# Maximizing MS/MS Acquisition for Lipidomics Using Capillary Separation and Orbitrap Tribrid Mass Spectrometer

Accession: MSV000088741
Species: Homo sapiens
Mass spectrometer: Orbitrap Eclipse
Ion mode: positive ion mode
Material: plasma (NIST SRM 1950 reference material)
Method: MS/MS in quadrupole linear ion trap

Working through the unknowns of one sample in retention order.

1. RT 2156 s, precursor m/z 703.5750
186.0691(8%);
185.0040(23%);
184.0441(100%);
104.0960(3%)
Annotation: Ion formula probably C39H80N2O6P+. This scan alone may not settle the call. Estimated probability 0.88.

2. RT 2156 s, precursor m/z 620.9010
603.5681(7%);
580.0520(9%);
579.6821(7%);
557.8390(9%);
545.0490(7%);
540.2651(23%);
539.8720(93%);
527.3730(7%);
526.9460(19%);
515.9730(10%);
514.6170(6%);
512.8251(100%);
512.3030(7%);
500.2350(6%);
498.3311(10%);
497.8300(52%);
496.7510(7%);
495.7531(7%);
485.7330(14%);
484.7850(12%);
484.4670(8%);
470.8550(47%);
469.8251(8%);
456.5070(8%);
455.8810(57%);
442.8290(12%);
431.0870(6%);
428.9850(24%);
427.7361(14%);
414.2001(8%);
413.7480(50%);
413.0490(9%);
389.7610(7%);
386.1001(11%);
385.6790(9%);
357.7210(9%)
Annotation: Likely inorganic or metal-containing ion. Estimated probability 0.65.

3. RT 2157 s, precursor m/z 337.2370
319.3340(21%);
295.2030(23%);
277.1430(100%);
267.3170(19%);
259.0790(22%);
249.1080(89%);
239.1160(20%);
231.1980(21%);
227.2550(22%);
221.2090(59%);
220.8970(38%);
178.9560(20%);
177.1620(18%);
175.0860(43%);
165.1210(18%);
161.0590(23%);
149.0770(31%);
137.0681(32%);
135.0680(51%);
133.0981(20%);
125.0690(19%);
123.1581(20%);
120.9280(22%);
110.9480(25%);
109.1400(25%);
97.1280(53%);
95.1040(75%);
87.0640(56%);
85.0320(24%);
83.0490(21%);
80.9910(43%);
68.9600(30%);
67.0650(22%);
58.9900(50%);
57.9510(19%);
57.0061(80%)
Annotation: Ion formula probably C20H33O4+. Much of the strong signal is not assigned to this ion.
